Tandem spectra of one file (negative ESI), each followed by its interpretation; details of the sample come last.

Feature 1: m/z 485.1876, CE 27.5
{59.014, 100%} C2H3O2-
{61.988, 3%}
{71.014, 43%} C3H3O2-
{73.029, 7%} C3H5O2-
{83.014, 3%}
{85.030, 9%} C4H5O2-
{87.009, 3%}
{89.024, 49%} C3H5O3-
{95.014, 2%}
{99.009, 3%}
{101.024, 31%} C4H5O3-
{113.024, 18%} C5H5O3-
{118.966, 3%}
{119.035, 19%} C4H7O4-
{125.025, 2%}
{131.035, 2%}
{143.035, 5%} C6H7O4-
{149.046, 2%}
{157.036, 3%}
{161.046, 12%} C6H9O5-
{179.056, 23%} C6H11O6-
{191.056, 2%}
{201.025, 54%} C4H9O9-
{202.027, 2%}
{263.113, 4%}
{341.108, 3%}
{343.037, 23%}
{344.041, 2%}
{425.167, 48%} C17H29O12-
{426.169, 3%}
What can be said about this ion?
Ion C19H33O14-, likely [M+CH3COO]- of C17H30O12; structure open. Confidence 0.85.

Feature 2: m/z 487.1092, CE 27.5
{59.014, 3%}
{71.014, 15%} C3H3O2-
{72.993, 4%} C2HO3-
{89.024, 4%} C3H5O3-
{101.024, 2%}
{115.004, 38%} C4H3O4-
{133.014, 100%} C4H5O5-
{135.045, 2%}
{145.015, 5%} C5H5O5-
{145.062, 5%}
{146.046, 5%}
{161.024, 2%}
{179.035, 2%}
{191.056, 12%} C7H11O6-
Which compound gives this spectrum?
Ion formula probably C20H23O14-. Confidence 0.51.

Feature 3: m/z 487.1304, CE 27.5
{57.035, 3%}
{101.024, 55%} C4H5O3-
{102.056, 3%}
{128.035, 5%}
{145.014, 100%} C5H5O5-
{145.062, 8%}
{146.046, 13%}
{191.056, 2%}
What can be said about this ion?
Ion C17H27O16-, likely [M-H]- of C17H28O16; structure open. Confidence 0.86.

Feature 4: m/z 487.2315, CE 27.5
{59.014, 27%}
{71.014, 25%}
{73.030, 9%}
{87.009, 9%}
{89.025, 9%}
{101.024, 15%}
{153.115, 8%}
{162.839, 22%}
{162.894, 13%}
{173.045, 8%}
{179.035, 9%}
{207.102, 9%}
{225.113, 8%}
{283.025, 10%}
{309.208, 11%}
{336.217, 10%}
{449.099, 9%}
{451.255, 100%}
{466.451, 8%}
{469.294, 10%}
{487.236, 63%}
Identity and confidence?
Precursor loses HCl to 451.255. Low-mass fragments fit 153.115 C7H13N4-, 101.024 C4H5O3-, 89.025 C3H5O3-, 87.009 C3H3O3-, 73.030 C3H5O2-, 71.014 C3H3O2-, 59.014 C2H3O2-. Formula: undetermined. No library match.

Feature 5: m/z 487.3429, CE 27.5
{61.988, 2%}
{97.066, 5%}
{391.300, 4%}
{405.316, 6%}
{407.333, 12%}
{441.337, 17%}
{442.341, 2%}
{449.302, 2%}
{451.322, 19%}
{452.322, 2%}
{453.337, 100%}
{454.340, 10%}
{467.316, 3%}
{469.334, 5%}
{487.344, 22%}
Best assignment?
The ion is C30H47O5-.

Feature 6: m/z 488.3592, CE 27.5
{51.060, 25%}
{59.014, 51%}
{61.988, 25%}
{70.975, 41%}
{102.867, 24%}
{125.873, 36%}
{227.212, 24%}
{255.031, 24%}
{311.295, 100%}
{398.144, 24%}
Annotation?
Ion formula probably C26H50NO7-.

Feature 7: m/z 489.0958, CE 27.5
{59.014, 11%} C2H3O2-
{71.014, 7%} C3H3O2-
{109.030, 30%} C6H5O2-
{121.030, 5%} C7H5O2-
{135.045, 44%} C8H7O2-
{146.037, 6%}
{147.045, 13%} C9H7O2-
{149.061, 5%} C9H9O2-
{155.035, 7%} C7H7O4-
{159.045, 31%} C10H7O2-
{161.025, 11%} C9H5O3-
{173.060, 22%} C11H9O2-
{174.068, 7%}
{175.076, 6%} C11H11O2-
{176.048, 17%} C10H8O3-•
{187.076, 9%}
{188.048, 8%}
{189.056, 8%} C11H9O3-
{191.056, 8%} C7H11O6-
{199.077, 8%} C13H11O2-
{200.048, 8%}
{201.056, 7%} C12H9O3-
{205.087, 31%} C12H13O3-
{214.064, 7%}
{215.071, 25%} C13H11O3-
{216.078, 8%}
{217.087, 65%} C13H13O3-
{226.064, 11%} C14H10O3-•
{229.087, 20%} C14H13O3-
{243.102, 7%} C15H15O3-
{255.103, 44%} C16H15O3-
{268.075, 7%}
{321.114, 17%} C20H17O4-
{365.139, 100%} C22H21O5-
{366.143, 8%}
{453.118, 11%}
Best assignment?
Ion C24H22ClO9-, likely [M+Cl]- of C24H22O9; structure open. Confidence 0.77.

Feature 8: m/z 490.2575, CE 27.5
{78.959, 50%} O3P-
{96.970, 3%}
{140.012, 4%} C2H7NO4P-
{152.996, 11%} C3H6O5P-
{171.006, 12%} C3H8O6P-
{195.139, 8%} C12H19O2-
{196.146, 2%}
{214.049, 7%} C5H13NO6P-
{223.134, 7%} C13H19O3-
{275.202, 5%} C18H27O2-
{293.212, 100%} C18H29O3-
{294.216, 5%}
{392.185, 3%}
{490.258, 69%} C23H41NO8P- (precursor)
Which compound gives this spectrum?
Tentatively the lipid LPE 18:3;O (C23H42NO8P, [M-H]-). Confidence 0.88.

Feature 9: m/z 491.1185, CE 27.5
{59.014, 4%} C2H3O2-
{71.014, 3%}
{89.024, 2%}
{101.024, 2%}
{107.014, 2%}
{108.022, 2%}
{125.025, 4%}
{133.030, 3%}
{134.037, 4%}
{135.009, 2%}
{135.046, 3%}
{136.017, 4%}
{151.004, 9%}
{161.024, 7%} C9H5O3-
{164.011, 13%}
{174.033, 2%}
{199.039, 3%}
{201.019, 3%}
{242.058, 6%}
{257.081, 3%}
{286.048, 8%}
{301.072, 100%} C16H13O6-
{302.075, 6%}
{323.078, 3%}
What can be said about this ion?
Ion formula probably C23H23O12-. Confidence 0.58.

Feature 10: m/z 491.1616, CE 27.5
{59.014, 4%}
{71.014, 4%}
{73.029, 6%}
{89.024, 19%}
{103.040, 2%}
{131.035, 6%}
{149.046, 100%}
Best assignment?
Low-mass fragments fit 131.035 C5H7O4-, 89.024 C3H5O3-, 73.029 C3H5O2-. Often a marker: 89.024 (lactate); isomers are possible. Candidate ion formulas, none certain: C30H23N2O5-, score 0.29. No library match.

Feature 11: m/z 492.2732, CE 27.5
{78.959, 23%} O3P-
{140.012, 3%}
{152.996, 3%}
{171.007, 3%}
{195.139, 19%} C12H19O2-
{196.038, 2%}
{214.048, 5%} C5H13NO6P-
{277.217, 16%} C18H29O2-
{295.228, 100%} C18H31O3-
{296.231, 4%}
{492.273, 39%} C23H43NO8P- (precursor)
Best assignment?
Tentatively the lipid LPE 18:2;O (C23H44NO8P, [M-H]-). Confidence 0.91.

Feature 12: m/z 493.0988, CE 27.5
{59.014, 11%} C2H3O2-
{71.015, 7%} C3H3O2-
{73.030, 2%}
{89.025, 7%} C3H5O3-
{93.036, 2%}
{101.024, 7%} C4H5O3-
{113.024, 3%}
{119.036, 2%}
{123.009, 3%}
{124.017, 10%} C6H4O3-•
{125.025, 42%} C6H5O3-
{133.030, 5%} C8H5O2-
{134.038, 4%}
{135.045, 8%} C8H7O2-
{136.018, 3%}
{137.025, 4%}
{149.996, 21%}
{151.004, 4%}
{151.040, 4%}
{161.024, 11%} C9H5O3-
{167.036, 2%}
{168.006, 57%} C7H4O5-•
{169.014, 10%} C7H5O5-
{179.035, 4%}
{179.056, 4%}
{281.066, 4%}
{313.057, 9%} C13H13O9-
{331.067, 100%} C13H15O10-
{332.070, 4%}
{433.244, 2%}
{493.097, 50%} C22H21O13- (precursor)
Which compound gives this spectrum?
[M-H]- of C22H22O13; a weak lead is O=C(C=Cc1ccc(O)c(O)c1)OC1OC(CO)C(OC(=O)c2cc(O)c(O)c(O)c2)C(O)C1O or something close to it. Confidence 0.51.

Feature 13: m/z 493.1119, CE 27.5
{59.014, 18%} C2H3O2-
{61.988, 11%}
{71.014, 15%} C3H3O2-
{73.029, 5%} C3H5O2-
{85.029, 10%} C4H5O2-
{89.024, 14%} C3H5O3-
{91.019, 3%}
{99.009, 4%}
{101.025, 9%} C4H5O3-
{113.024, 4%}
{125.024, 3%}
{131.035, 3%}
{133.030, 21%} C8H5O2-
{135.045, 31%} C8H7O2-
{137.097, 4%}
{138.020, 3%}
{149.045, 5%} C5H9O5-
{149.060, 3%}
{161.024, 100%} C9H5O3-
{162.028, 4%}
{167.035, 9%} C8H7O4-
{168.038, 4%}
{177.056, 10%} C10H9O3-
{179.035, 44%} C9H7O4-
{181.087, 9%} C10H13O3-
{191.056, 3%}
{221.046, 17%} C11H9O5-
{251.056, 15%} C12H11O6-
{281.066, 22%} C13H13O7-
{331.065, 3%}
{341.088, 37%} C15H17O9-
{383.098, 41%} C17H19O10-
{397.112, 3%}
{439.122, 3%}
{457.135, 27%} C20H25O12-
{475.144, 4%}
Identity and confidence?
Ion formula probably C20H26ClO12-. Confidence 0.90.

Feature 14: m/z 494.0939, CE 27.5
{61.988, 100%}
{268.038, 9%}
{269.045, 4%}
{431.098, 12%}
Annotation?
Formula: undetermined. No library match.

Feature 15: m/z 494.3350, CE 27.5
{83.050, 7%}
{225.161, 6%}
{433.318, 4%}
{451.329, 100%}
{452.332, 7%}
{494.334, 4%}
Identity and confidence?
Low-mass fragments fit 83.050 C5H7O-. Candidate ion formulas, none certain: C24H48NO9-, score 0.18. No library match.

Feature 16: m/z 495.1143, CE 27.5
{59.014, 16%} C2H3O2-
{71.014, 16%} C3H3O2-
{73.029, 5%} C3H5O2-
{83.014, 3%} C4H3O2-
{85.029, 7%} C4H5O2-
{89.024, 7%} C3H5O3-
{101.024, 13%} C4H5O3-
{108.022, 52%} C6H4O2-•
{109.030, 35%} C6H5O2-
{113.025, 6%} C5H5O3-
{119.035, 3%} C4H7O4-
{121.030, 5%} C7H5O2-
{123.009, 5%}
{124.017, 3%}
{133.029, 2%} C8H5O2-
{137.025, 8%} C7H5O3-
{138.032, 5%} C7H6O3-•
{139.040, 4%} C7H7O3-
{152.012, 50%} C7H4O4-•
{153.019, 26%} C7H5O4-
{153.055, 3%} C8H9O3-
{155.108, 5%} C9H15O2-
{161.024, 4%} C9H5O3-
{161.046, 4%} C6H9O5-
{168.007, 3%}
{182.022, 5%}
{183.030, 11%} C8H7O5-
{197.046, 7%} C9H9O5-
{315.072, 4%} C13H15O9-
{327.072, 9%} C14H15O9-
{333.191, 7%}
{341.086, 4%}
{347.170, 3%}
{451.124, 4%}
{463.087, 3%}
{495.114, 100%} C22H23O13- (precursor)
Which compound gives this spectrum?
[M-H]- of C22H24O13; a weak lead is COc1cc(C(=O)OCC2OC(Oc3ccc(O)c(C(=O)O)c3)C(O)C(O)C2O)cc(OC)c1O or something close to it. Likely class: Tannins. Confidence 0.61.
Ranked candidates for C22H24O13 [M-H]-: COc1cc(C(=O)OCC2OC(Oc3ccc(O)c(C(=O)O)c3)C(O)C(O)C2O)cc(OC)c1O, p=61% | not listed, p=39%
